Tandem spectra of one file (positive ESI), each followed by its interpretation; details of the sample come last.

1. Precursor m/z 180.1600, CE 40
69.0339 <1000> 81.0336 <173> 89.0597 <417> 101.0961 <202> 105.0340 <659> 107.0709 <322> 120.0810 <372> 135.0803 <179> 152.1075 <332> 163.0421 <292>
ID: Tentative composition C8H22NO3+. Observed at 4.4 min.

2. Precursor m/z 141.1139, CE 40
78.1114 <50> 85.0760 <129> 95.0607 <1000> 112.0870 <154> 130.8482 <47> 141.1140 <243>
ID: [M+H]+ of C6H12N4; best candidate, uncertain: Methenamine, C1N2CN3CN1CN(C2)C3. The spectrum may be mixed. Observed at 4.4 min.
Possible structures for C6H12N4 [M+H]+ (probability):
  Methenamine, C1N2CN3CN1CN(C2)C3 (0.63)
  1,3,5,7-tetrazatricyclo[5.1.1.13,5]decane, C1N2CN1CN1CN(C1)C2 (0.11)
  1,2,3,4,5,6,7,8-octahydropyrazino[2,3-b]pyrazine, C1CNC2=C(N1)NCCN2 (0.05)
  1,3,5-triazatricyclo[3.3.1.03,7]nonan-7-amine, NC12CN3CN(CN1C3)C2 (0.05)
  not listed (0.16)
Assigned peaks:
  85.0760 = C4H9N2+ (loss of C2H4N2)
  95.0607 = C5H7N2+ (loss of CH6N2)
  112.0870 = C5H10N3+ (loss of CH3N)
  141.1140 = C6H13N4+ (precursor)

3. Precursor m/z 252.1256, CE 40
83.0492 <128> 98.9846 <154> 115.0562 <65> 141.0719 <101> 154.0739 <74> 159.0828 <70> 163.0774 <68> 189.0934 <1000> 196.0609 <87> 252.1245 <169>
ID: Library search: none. Formula: undetermined. Observed at 4.5 min.

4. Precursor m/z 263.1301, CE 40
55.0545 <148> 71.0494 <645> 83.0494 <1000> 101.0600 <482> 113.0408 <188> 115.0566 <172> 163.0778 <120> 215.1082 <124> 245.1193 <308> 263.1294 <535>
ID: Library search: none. Formula: undetermined. Mass differences fit H2O to 245.1193. Small ions: 101.0600 C5H9O2+, 83.0494 C5H7O+, 71.0494 C4H7O+, 55.0545 C4H7+. Observed at 4.5 min.

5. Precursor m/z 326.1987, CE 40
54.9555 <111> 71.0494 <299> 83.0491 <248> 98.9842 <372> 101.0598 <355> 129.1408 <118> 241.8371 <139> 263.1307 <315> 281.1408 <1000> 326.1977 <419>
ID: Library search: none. Formula: undetermined. Mass differences fit C2H7N to 281.1408. Small ions: 101.0598 C5H9O2+, 83.0491 C5H7O+, 71.0494 C4H7O+. Observed at 4.5 min.

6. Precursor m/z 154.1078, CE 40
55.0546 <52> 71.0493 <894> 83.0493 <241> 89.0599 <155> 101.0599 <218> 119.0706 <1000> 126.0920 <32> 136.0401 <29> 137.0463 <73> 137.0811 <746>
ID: Likely Pentaerythritol, OCC(CO)(CO)CO (C5H12O4, [M+NH4]+). Observed at 4.5 min.
Possible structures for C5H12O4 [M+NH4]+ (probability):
  Pentaerythritol, OCC(CO)(CO)CO (0.74)
  2-Methylerythritol, CC(O)(CO)C(O)CO (0.03)
  not listed (0.23)
Assigned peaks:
  55.0546 = C4H7+ (loss of CH9NO4)
  71.0493 = C4H7O+ (loss of CH9NO3)
  83.0493 = C5H7O+ (loss of H9NO3)
  89.0599 = C4H9O2+ (loss of CH7NO2)
  101.0599 = C5H9O2+ (loss of 2 H2O + NH3)
  119.0706 = C5H11O3+ (loss of H2O + NH3)
  137.0811 = C5H13O4+ (loss of NH3)

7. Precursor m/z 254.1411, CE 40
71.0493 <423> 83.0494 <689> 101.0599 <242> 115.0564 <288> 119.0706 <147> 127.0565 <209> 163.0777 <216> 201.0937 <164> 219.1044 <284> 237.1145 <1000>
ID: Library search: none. Formula: undetermined. Mass differences fit NH3 to 237.1145, H2O + NH3 to 219.1044, C3H9NO2 to 163.0777. Small ions: 119.0706 C5H11O3+. Observed at 4.5 min.

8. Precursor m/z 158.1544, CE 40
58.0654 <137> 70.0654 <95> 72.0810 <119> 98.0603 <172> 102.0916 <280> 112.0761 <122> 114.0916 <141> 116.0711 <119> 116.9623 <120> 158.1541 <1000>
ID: Likely formula C9H19NO ([M+H]+, ion C9H20NO+). The spectrum may be mixed. Observed at 4.5 min.
Assigned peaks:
  58.0654 = C3H8N+
  70.0654 = C4H8N+ (loss of C5H12O)
  72.0810 = C4H10N+ (loss of C5H10O)
  102.0916 = C5H12NO+ (loss of C4H8)
  114.0916 = C6H12NO+ (loss of C3H8)
  158.1541 = C9H20NO+ (precursor)

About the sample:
MS platform: Thermo Q Exactive HF-X Orbitrap
Method: positive ion data-dependent MS/MS
Run type: pooled QC
Sample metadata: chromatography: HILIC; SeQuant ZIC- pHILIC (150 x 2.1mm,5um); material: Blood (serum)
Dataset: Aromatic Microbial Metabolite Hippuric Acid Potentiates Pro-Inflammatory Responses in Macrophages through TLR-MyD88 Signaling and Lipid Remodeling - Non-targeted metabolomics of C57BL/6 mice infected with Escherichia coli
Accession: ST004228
